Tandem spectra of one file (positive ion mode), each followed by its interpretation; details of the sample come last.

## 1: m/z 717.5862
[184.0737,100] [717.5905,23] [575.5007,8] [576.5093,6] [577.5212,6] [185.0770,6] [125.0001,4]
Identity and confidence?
Tentatively the lipid SM 35:1;O2 (C40H81N2O6P, [M+H]+). A better scan would help confirm this. Eluted at 11.1 min.
Peak assignments: 125.0001 C2H6O4P+; 184.0737 C5H15NO4P+; 576.5093 C33H71NO4P+; 717.5905 C40H82N2O6P+ (precursor)

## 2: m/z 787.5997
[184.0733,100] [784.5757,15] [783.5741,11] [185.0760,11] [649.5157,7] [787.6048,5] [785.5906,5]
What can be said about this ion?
Ion formula C44H85NO8P+; adduct and structure open. Likely class: Glycerophospholipids. The selected precursor is its M+1 isotope peak. Eluted at 10.2 min.

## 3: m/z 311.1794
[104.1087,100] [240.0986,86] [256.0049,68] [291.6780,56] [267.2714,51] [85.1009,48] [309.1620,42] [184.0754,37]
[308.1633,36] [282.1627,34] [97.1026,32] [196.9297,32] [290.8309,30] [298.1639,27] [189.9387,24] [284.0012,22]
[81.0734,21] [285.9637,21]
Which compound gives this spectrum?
No confident formula. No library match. Eluted at 9.3 min.

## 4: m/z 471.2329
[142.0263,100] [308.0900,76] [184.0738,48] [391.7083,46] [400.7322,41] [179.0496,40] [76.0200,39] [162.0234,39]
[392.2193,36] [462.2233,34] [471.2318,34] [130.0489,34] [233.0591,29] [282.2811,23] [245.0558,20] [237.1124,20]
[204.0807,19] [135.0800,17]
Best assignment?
No confident formula. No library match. Eluted at 7.9 min.

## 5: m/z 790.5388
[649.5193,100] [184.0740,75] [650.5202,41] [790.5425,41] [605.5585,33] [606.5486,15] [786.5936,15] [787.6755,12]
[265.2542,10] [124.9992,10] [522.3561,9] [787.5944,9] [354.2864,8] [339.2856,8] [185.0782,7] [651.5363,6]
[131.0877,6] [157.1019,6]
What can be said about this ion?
Ion formula C45H77NO8P+; adduct and structure open. A better scan would help confirm this. Eluted at 8.7 min.
Peak assignments: 124.9992 C2H6O4P+; 157.1019 C12H13+; 184.0740 C5H15NO4P+; 649.5193 C43H69O4+; 651.5363 C43H71O4+

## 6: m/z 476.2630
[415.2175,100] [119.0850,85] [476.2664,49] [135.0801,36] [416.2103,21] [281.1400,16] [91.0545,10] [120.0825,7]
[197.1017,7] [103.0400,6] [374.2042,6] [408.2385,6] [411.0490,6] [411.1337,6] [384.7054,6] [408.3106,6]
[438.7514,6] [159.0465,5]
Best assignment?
No confident formula. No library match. Eluted at 7.5 min.

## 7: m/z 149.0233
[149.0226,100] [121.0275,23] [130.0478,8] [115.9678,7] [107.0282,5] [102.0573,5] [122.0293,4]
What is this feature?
Tentative composition C8H5O3+. Eluted at 9.0 min.

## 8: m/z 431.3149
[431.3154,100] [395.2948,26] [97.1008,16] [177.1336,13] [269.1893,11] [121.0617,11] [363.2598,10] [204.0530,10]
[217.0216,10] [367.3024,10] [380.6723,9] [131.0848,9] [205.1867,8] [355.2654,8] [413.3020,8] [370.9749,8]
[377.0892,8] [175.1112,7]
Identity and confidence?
Ion formula C27H43O4+; adduct and structure open. Eluted at 8.4 min.

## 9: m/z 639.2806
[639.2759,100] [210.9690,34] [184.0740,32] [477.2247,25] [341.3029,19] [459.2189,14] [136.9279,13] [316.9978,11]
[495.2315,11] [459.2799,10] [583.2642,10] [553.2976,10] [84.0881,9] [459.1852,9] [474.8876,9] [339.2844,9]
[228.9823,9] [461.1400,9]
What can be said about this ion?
Neutral losses: C6H10O5 to 477.2247, C6H12O6 to 459.2189. No confident formula. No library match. Eluted at 9.4 min.

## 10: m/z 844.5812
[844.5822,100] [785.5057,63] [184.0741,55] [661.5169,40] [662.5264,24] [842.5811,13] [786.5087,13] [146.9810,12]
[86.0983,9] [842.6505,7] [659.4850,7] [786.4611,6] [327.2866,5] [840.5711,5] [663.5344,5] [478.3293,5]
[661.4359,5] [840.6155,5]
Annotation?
Likely formula C47H84NO8P ([M+Na]+, ion C47H84NNaO8P+). Likely class: Glycerophospholipids. Eluted at 11.1 min.
Peak assignments: 146.9810 C2H5NaO4P+; 785.5057 C44H75NaO8P+; 844.5822 C47H84NNaO8P+ (precursor)

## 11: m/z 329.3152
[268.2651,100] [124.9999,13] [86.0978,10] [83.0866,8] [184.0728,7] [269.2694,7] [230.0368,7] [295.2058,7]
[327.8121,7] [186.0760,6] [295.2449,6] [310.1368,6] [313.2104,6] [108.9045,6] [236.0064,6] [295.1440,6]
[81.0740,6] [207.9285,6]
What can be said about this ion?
Tentative composition C19H41N2O2+. Eluted at 7.7 min.

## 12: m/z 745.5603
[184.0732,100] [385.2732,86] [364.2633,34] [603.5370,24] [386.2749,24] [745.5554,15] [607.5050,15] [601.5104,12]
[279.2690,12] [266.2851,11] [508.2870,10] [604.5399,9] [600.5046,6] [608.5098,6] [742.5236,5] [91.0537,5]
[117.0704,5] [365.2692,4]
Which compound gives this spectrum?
No confident formula. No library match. Eluted at 11.0 min.

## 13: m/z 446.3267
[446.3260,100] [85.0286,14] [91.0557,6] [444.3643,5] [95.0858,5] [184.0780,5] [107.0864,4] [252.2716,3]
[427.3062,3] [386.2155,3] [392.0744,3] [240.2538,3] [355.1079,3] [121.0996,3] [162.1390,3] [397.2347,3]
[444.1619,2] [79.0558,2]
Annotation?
Tentative composition C27H44NO4+. Eluted at 8.2 min.

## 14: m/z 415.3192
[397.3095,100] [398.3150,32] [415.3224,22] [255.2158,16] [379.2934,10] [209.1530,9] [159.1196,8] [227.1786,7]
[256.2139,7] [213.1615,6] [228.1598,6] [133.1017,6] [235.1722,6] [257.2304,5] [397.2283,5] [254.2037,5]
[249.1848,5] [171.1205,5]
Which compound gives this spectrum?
Likely formula C27H42O3 ([M+H]+, ion C27H43O3+). Eluted at 7.1 min.
Peak assignments: 133.1017 C10H13+; 209.1530 C13H21O2+; 227.1786 C17H23+; 249.1848 C16H25O2+; 397.3095 C27H41O2+; 415.3224 C27H43O3+ (precursor)

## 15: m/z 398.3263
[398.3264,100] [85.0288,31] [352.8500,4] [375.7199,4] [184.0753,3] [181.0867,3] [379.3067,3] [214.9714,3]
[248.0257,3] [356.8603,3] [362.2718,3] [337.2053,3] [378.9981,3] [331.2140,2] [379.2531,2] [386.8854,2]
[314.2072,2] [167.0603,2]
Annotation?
Tentative composition C23H44NO4+. Eluted at 8.3 min.
Peak assignments: 85.0288 C4H5O2+; 181.0867 C10H13O3+; 379.3067 C23H41NO3+•; 398.3264 C23H44NO4+ (precursor)

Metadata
MS platform: maXis
Preparation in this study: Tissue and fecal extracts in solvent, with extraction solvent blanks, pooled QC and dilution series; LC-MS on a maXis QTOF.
Run type: pooled QC
Project: CalTech murine model autism study
Tags: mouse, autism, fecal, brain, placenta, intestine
